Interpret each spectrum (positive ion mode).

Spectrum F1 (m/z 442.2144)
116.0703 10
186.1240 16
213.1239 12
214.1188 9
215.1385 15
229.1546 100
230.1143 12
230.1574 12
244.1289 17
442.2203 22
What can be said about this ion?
Small ions: 116.0703 C5H10NO2+. Ranked ion formulas (unconfirmed): C24H32N3O3S+ 0.13. RT = 4.3 min

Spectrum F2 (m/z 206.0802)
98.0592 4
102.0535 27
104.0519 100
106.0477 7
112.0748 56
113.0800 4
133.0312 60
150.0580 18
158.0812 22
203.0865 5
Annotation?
Small ions: 106.0477 C3H8NO3+. RT = 3.2 min

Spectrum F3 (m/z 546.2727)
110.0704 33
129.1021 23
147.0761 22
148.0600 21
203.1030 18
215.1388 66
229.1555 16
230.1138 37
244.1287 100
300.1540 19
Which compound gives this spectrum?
C23H40N5O10+; most likely C23H39N5O10 as [M+H]+. No structure assigned. A better scan would help confirm this. RT = 3.4 min.
Fragment ions: 300.1540 C13H22N3O5+ | 215.1388 C10H19N2O3+ | 203.1030 C8H15N2O4+ | 147.0761 C5H11N2O3+ | 110.0704 C5H8N3+

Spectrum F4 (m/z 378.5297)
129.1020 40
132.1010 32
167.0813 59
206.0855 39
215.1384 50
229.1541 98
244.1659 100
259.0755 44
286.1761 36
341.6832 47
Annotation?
No confident match or formula. RT = 3.5 min

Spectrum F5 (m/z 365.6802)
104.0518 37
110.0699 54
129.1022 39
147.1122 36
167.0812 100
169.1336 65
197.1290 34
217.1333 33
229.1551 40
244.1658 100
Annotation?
No confident match or formula. RT = 4.5 min

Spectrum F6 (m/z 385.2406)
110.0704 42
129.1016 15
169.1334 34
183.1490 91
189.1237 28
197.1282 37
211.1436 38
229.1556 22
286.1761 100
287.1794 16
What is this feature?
C18H33N4O5+; most likely C18H32N4O5 as [M+H]+. No structure assigned. RT = 3.3 min.
Fragment ions: 286.1761 C13H24N3O4+ (C5H9NO lost) | 211.1436 C11H19N2O2+ | 197.1282 C10H17N2O2+ | 189.1237 C8H17N2O3+ | 169.1334 C9H17N2O+ | 110.0704 C5H8N3+

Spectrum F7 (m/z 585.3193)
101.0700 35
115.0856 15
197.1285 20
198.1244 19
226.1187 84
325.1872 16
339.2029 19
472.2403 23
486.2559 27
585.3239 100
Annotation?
[M+H]+ of C26H44N6O9; a weak lead is CC(C)CC(NC(=O)C(CCC(N)=O)NC(=O)C1CCCN1C(=O)C(N)C(C)C)C(=O)NC(CCC(=O)O)C(=O)O or something close to it. RT = 4.1 min.
Possible structures for C26H44N6O9 [M+H]+ (probability): CC(C)CC(NC(=O)C(CCC(N)=O)NC(=O)C1CCCN1C(=O)C(N)C(C)C)C(=O)NC(CCC(=O)O)C(=O)O 22% | CCC(C)C(NC(=O)C(CCC(N)=O)NC(=O)C1CCCN1C(=O)C(N)C(C)C)C(=O)NC(CCC(=O)O)C(=O)O (in silico) 4% | something else 74%
Fragment ions: 585.3239 precursor | 486.2559 C21H36N5O8+ (C5H9NO lost) | 197.1285 C10H17N2O2+ | 115.0856 C5H11N2O+ | 101.0700 C4H9N2O+

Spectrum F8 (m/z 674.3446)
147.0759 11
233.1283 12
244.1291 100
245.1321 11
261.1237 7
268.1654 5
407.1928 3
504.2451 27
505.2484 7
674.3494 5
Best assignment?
[M+H]+ of C32H47N7O9; a weak lead is CC(N)C(=O)NC(C(=O)N1CCCC1C(=O)NC(Cc1ccc(O)cc1)C(=O)N1CCCC1C(=O)NC(CCC(N)=O)C(=O)O)C(C)C or something close to it. RT = 4.0 min.
Possible structures for C32H47N7O9 [M+H]+ (probability): CC(N)C(=O)NC(C(=O)N1CCCC1C(=O)NC(Cc1ccc(O)cc1)C(=O)N1CCCC1C(=O)NC(CCC(N)=O)C(=O)O)C(C)C 51% | something else 49%
Fragment ions: 674.3494 precursor | 233.1283 C13H17N2O2+ | 147.0759 C5H11N2O3+

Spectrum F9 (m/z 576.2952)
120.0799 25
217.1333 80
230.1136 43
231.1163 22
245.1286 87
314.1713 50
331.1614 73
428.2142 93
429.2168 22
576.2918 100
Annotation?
Ion formula probably C28H42N5O8+. A better scan would help confirm this. RT = 3.5 min.
Fragment ions: 231.1163 C18H15+ | 217.1333 C13H17N2O+

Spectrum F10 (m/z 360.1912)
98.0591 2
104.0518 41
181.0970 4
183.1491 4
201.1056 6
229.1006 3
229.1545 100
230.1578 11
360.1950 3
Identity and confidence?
C16H30N3O4S+; most likely C16H29N3O4S as [M+H]+. No structure assigned. RT = 4.2 min.
Possible structures for C16H29N3O4S [M+H]+ (probability): Met-Pro-Ile, CCC(C)C(NC(=O)C1CCCN1C(=O)C(N)CCSC)C(=O)O 26% | Met-Pro-Leu, CSCCC(N)C(=O)N1CCCC1C(=O)NC(CC(C)C)C(=O)O 21% | something else 53%
Fragment ions: 360.1950 precursor | 229.1545 C11H21N2O3+ | 201.1056 C9H17N2OS+ | 104.0518 C4H10NS+

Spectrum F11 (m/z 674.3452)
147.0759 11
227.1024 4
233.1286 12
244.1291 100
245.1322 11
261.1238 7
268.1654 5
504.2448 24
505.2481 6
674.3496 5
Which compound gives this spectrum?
[M+H]+ of C32H47N7O9; a weak lead is CC(N)C(=O)NC(C(=O)N1CCCC1C(=O)NC(Cc1ccc(O)cc1)C(=O)N1CCCC1C(=O)NC(CCC(N)=O)C(=O)O)C(C)C or something close to it. RT = 3.8 min.
Possible structures for C32H47N7O9 [M+H]+ (probability): CC(N)C(=O)NC(C(=O)N1CCCC1C(=O)NC(Cc1ccc(O)cc1)C(=O)N1CCCC1C(=O)NC(CCC(N)=O)C(=O)O)C(C)C 52% | something else 48%
Fragment ions: 674.3496 precursor | 147.0759 C5H11N2O3+

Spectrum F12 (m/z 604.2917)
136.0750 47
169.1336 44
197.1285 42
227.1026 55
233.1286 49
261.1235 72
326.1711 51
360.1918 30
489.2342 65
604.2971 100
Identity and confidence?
[M+H]+ of C29H41N5O9; probably beta-casochemotide-1, CC(C)C(NC(=O)C1CCCN1C(=O)C(N)Cc1ccc(O)cc1)C(=O)NC(CCC(=O)O)C(=O)N1CCCC1C(=O)O or a near isomer. RT = 4.1 min.
Possible structures for C29H41N5O9 [M+H]+ (probability): beta-casochemotide-1, CC(C)C(NC(=O)C1CCCN1C(=O)C(N)Cc1ccc(O)cc1)C(=O)NC(CCC(=O)O)C(=O)N1CCCC1C(=O)O 74% | something else 26%
Fragment ions: 604.2971 precursor | 489.2342 C24H33N4O7+ | 197.1285 C10H17N2O2+ | 169.1336 C9H17N2O+ | 136.0750 C8H10NO+

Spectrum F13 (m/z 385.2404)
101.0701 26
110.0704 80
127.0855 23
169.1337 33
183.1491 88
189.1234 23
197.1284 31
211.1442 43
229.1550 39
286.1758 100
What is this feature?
C18H33N4O5+; most likely C18H32N4O5 as [M+H]+. No structure assigned. RT = 3.4 min.
Fragment ions: 286.1758 C13H24N3O4+ (C5H9NO lost) | 211.1442 C11H19N2O2+ | 197.1284 C10H17N2O2+ | 189.1234 C8H17N2O3+ | 169.1337 C9H17N2O+ | 127.0855 C6H11N2O+ | 110.0704 C5H8N3+ | 101.0701 C4H9N2O+

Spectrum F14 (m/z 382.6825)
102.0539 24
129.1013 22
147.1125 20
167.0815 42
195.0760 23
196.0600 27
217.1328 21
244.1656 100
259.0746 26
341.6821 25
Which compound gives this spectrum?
Small ions: 102.0539 C4H8NO2+. RT = 3.7 min

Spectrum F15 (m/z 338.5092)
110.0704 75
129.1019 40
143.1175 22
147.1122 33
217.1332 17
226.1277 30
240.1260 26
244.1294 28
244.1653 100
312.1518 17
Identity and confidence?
No annotation. RT = 3.6 min

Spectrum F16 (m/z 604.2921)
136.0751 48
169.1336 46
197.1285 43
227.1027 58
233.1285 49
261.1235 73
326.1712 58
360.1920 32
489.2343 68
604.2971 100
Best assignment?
[M+H]+ of C29H41N5O9; probably beta-casochemotide-1, CC(C)C(NC(=O)C1CCCN1C(=O)C(N)Cc1ccc(O)cc1)C(=O)NC(CCC(=O)O)C(=O)N1CCCC1C(=O)O or a near isomer. RT = 4.2 min.
Possible structures for C29H41N5O9 [M+H]+ (probability): beta-casochemotide-1, CC(C)C(NC(=O)C1CCCN1C(=O)C(N)Cc1ccc(O)cc1)C(=O)NC(CCC(=O)O)C(=O)N1CCCC1C(=O)O 74% | something else 26%
Fragment ions: 604.2971 precursor | 489.2343 C24H33N4O7+ | 197.1285 C10H17N2O2+ | 169.1336 C9H17N2O+ | 136.0751 C8H10NO+

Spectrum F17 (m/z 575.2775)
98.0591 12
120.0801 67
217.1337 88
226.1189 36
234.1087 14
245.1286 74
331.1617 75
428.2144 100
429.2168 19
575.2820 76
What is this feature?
[M+H]+ of C27H38N6O8; probably NC(=O)CCC(NC(=O)C1CCCN1C(=O)C1CCCN1C(=O)C(N)Cc1ccccc1)C(=O)NC(CO)C(=O)O or a near isomer. Class: Polypeptides. RT = 3.3 min.
Possible structures for C27H38N6O8 [M+H]+ (probability): NC(=O)CCC(NC(=O)C1CCCN1C(=O)C1CCCN1C(=O)C(N)Cc1ccccc1)C(=O)NC(CO)C(=O)O 76% | something else 24%
Fragment ions: 575.2820 precursor | 217.1337 C13H17N2O+ | 98.0591 C5H8NO+

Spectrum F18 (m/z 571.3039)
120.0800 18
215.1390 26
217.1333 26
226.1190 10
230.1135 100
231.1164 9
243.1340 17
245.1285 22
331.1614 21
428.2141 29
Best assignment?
[M+H]+ of C25H42N6O9; a weak lead is CCC(C)C(NC(=O)C(N)CCC(=O)O)C(=O)NC(C(=O)N1CCCC1C(=O)NC(CC(N)=O)C(=O)O)C(C)C or something close to it. RT = 3.5 min.
Possible structures for C25H42N6O9 [M+H]+ (probability): CCC(C)C(NC(=O)C(N)CCC(=O)O)C(=O)NC(C(=O)N1CCCC1C(=O)NC(CC(N)=O)C(=O)O)C(C)C 13% | something else 87%
Fragment ions: 217.1333 C13H17N2O+ | 215.1390 C10H19N2O3+

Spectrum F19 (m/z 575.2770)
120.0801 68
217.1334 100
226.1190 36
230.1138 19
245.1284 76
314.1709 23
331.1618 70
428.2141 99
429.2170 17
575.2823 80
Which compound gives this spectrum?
[M+H]+ of C27H38N6O8; probably NC(=O)CCC(NC(=O)C1CCCN1C(=O)C1CCCN1C(=O)C(N)Cc1ccccc1)C(=O)NC(CO)C(=O)O or a near isomer. RT = 3.4 min.
Possible structures for C27H38N6O8 [M+H]+ (probability): NC(=O)CCC(NC(=O)C1CCCN1C(=O)C1CCCN1C(=O)C(N)Cc1ccccc1)C(=O)NC(CO)C(=O)O 76% | something else 24%
Fragment ions: 575.2823 precursor | 217.1334 C13H17N2O+

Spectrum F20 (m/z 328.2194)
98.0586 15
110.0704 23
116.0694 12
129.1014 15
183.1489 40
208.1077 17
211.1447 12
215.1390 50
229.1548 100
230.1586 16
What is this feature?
[M+H]+ of C16H29N3O4; a weak lead is CCC(C)C(NC(=O)C1CCCN1C(=O)C(N)C(C)C)C(=O)O or something close to it. RT = 3.8 min.
Possible structures for C16H29N3O4 [M+H]+ (probability): CCC(C)C(NC(=O)C1CCCN1C(=O)C(N)C(C)C)C(=O)O 15% | Diprotin B, CC(C)CC(NC(=O)C1CCCN1C(=O)C(N)C(C)C)C(=O)O 15% | something else 70%
Fragment ions: 229.1548 C11H21N2O3+ (C5H9NO lost) | 215.1390 C10H19N2O3+ | 211.1447 C11H19N2O2+ | 116.0694 C5H10NO2+ | 110.0704 C5H8N3+ | 98.0586 C5H8NO+

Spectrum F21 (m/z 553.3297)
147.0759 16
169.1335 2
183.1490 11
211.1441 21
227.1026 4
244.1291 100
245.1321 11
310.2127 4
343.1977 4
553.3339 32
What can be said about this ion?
[M+H]+ of C26H44N6O7; a weak lead is CC(C)CC(N)C(=O)N1CCCC1C(=O)NC(C(=O)N1CCCC1C(=O)NC(CCC(N)=O)C(=O)O)C(C)C or something close to it. RT = 4.2 min.
Possible structures for C26H44N6O7 [M+H]+ (probability): CC(C)CC(N)C(=O)N1CCCC1C(=O)NC(C(=O)N1CCCC1C(=O)NC(CCC(N)=O)C(=O)O)C(C)C 54% | CCC(C)C(N)C(=O)N1CCCC1C(=O)NC(C(=O)N1CCCC1C(=O)NC(CCC(N)=O)C(=O)O)C(C)C (in silico) 7% | something else 39%
Fragment ions: 553.3339 precursor | 211.1441 C11H19N2O2+ | 147.0759 C5H11N2O3+

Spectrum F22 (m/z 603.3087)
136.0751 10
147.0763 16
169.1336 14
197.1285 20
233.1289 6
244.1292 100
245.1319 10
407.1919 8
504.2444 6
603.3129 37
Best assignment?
[M+H]+ of C29H42N6O8; probably CC(C)C(N)C(=O)N1CCCC1C(=O)NC(Cc1ccc(O)cc1)C(=O)N1CCCC1C(=O)NC(CCC(N)=O)C(=O)O or a near isomer. RT = 3.5 min.
Possible structures for C29H42N6O8 [M+H]+ (probability): CC(C)C(N)C(=O)N1CCCC1C(=O)NC(Cc1ccc(O)cc1)C(=O)N1CCCC1C(=O)NC(CCC(N)=O)C(=O)O 78% | something else 22%
Fragment ions: 603.3129 precursor | 504.2444 C24H34N5O7+ (C5H9NO lost) | 197.1285 C10H17N2O2+ | 169.1336 C9H17N2O+ | 147.0763 C5H11N2O3+ | 136.0751 C8H10NO+

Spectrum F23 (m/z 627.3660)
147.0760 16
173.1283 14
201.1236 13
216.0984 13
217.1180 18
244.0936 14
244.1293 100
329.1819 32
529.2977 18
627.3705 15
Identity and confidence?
[M+H]+ of C29H50N6O9; a weak lead is CCC(C)C(NC(=O)C1CCCN1C(=O)C(N)C(C)C)C(=O)NC(C(=O)N1CCCC1C(=O)NC(C(=O)O)C(C)O)C(C)O or something close to it. Class: Polypeptides. A better scan would help confirm this. RT = 4.1 min.
Possible structures for C29H50N6O9 [M+H]+ (probability): CCC(C)C(NC(=O)C1CCCN1C(=O)C(N)C(C)C)C(=O)NC(C(=O)N1CCCC1C(=O)NC(C(=O)O)C(C)O)C(C)O 26% | CC(C)CC(NC(=O)C1CCCN1C(=O)C(N)C(C)C)C(=O)NC(C(=O)N1CCCC1C(=O)NC(C(=O)O)C(C)O)C(C)O (in silico) 4% | something else 70%
Fragment ions: 627.3705 precursor | 201.1236 C9H17N2O3+ | 173.1283 C8H17N2O2+ | 147.0760 C5H11N2O3+

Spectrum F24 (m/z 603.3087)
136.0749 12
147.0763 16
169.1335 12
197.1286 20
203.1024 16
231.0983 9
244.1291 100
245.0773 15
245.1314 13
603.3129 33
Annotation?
[M+H]+ of C29H42N6O8; probably CC(C)C(N)C(=O)N1CCCC1C(=O)NC(Cc1ccc(O)cc1)C(=O)N1CCCC1C(=O)NC(CCC(N)=O)C(=O)O or a near isomer. RT = 3.3 min.
Possible structures for C29H42N6O8 [M+H]+ (probability): CC(C)C(N)C(=O)N1CCCC1C(=O)NC(Cc1ccc(O)cc1)C(=O)N1CCCC1C(=O)NC(CCC(N)=O)C(=O)O 74% | something else 26%
Fragment ions: 603.3129 precursor | 197.1286 C10H17N2O2+ | 169.1335 C9H17N2O+ | 147.0763 C5H11N2O3+ | 136.0749 C8H10NO+

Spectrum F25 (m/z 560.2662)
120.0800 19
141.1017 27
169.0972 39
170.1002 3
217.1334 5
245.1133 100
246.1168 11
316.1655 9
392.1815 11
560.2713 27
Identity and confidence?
[M+H]+ of C27H37N5O8; probably CC(N)C(=O)N1CCCC1C(=O)NC(Cc1ccccc1)C(=O)N1CCCC1C(=O)NC(CCC(=O)O)C(=O)O or a near isomer. RT = 4.3 min.
Possible structures for C27H37N5O8 [M+H]+ (probability): CC(N)C(=O)N1CCCC1C(=O)NC(Cc1ccccc1)C(=O)N1CCCC1C(=O)NC(CCC(=O)O)C(=O)O 78% | something else 22%
Fragment ions: 560.2713 precursor | 217.1334 C13H17N2O+ | 169.0972 C8H13N2O2+ | 141.1017 C7H13N2O+

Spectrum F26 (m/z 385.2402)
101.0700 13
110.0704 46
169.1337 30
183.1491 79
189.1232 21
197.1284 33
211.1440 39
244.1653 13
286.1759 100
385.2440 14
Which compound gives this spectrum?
C18H33N4O5+; most likely C18H32N4O5 as [M+H]+. No structure assigned. RT = 3.6 min.
Fragment ions: 385.2440 precursor | 286.1759 C13H24N3O4+ (C5H9NO lost) | 211.1440 C11H19N2O2+ | 197.1284 C10H17N2O2+ | 189.1232 C8H17N2O3+ | 169.1337 C9H17N2O+ | 110.0704 C5H8N3+ | 101.0700 C4H9N2O+

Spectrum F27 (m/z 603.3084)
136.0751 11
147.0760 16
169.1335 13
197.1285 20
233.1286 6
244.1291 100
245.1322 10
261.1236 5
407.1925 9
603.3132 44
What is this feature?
[M+H]+ of C29H42N6O8; probably CC(C)C(N)C(=O)N1CCCC1C(=O)NC(Cc1ccc(O)cc1)C(=O)N1CCCC1C(=O)NC(CCC(N)=O)C(=O)O or a near isomer. Class: Polypeptides. RT = 3.7 min.
Possible structures for C29H42N6O8 [M+H]+ (probability): CC(C)C(N)C(=O)N1CCCC1C(=O)NC(Cc1ccc(O)cc1)C(=O)N1CCCC1C(=O)NC(CCC(N)=O)C(=O)O 78% | something else 22%
Fragment ions: 603.3132 precursor | 197.1285 C10H17N2O2+ | 169.1335 C9H17N2O+ | 147.0760 C5H11N2O3+ | 136.0751 C8H10NO+

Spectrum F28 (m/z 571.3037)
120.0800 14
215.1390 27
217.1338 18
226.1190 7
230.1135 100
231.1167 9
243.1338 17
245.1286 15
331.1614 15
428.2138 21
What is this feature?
[M+H]+ of C25H42N6O9; a weak lead is CCC(C)C(NC(=O)C(N)CCC(=O)O)C(=O)NC(C(=O)N1CCCC1C(=O)NC(CC(N)=O)C(=O)O)C(C)C or something close to it. RT = 3.5 min.
Possible structures for C25H42N6O9 [M+H]+ (probability): CCC(C)C(NC(=O)C(N)CCC(=O)O)C(=O)NC(C(=O)N1CCCC1C(=O)NC(CC(N)=O)C(=O)O)C(C)C 13% | something else 87%
Fragment ions: 217.1338 C13H17N2O+ | 215.1390 C10H19N2O3+

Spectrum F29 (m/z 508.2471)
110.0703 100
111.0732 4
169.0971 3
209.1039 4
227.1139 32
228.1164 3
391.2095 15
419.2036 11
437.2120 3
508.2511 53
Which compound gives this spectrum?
C22H34N7O7+; most likely C22H33N7O7 as [M+H]+. No structure assigned. A better scan would help confirm this. RT = 3.2 min.
Possible structures for C22H33N7O7 [M+H]+ (probability): CCC(C)C(NC(=O)CNC(=O)C1CCC(=O)N1)C(=O)NC(Cc1cnc[nH]1)C(=O)NC(C)C(=O)O (in silico) 17% | something else 83%
Fragment ions: 508.2511 precursor | 419.2036 C19H27N6O5+ (C3H7NO2 lost) | 110.0703 C5H8N3+

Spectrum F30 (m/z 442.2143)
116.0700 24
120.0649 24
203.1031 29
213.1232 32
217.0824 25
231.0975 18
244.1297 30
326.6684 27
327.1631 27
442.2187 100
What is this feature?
Small ions: 116.0700 C5H10NO2+. Ranked ion formulas (unconfirmed): C24H32N3O3S+ 0.12. RT = 4.1 min

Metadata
Organism: Photorhabdus or Xenorhabdus
Acquired on: impact
Preparation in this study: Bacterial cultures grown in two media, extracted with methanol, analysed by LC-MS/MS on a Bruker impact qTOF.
Extract: methanol
Material: bacterial culture extract
Method: Bruker impact qTOF LC-MS/MS
Project: PhotoXeno Thai screen
Repository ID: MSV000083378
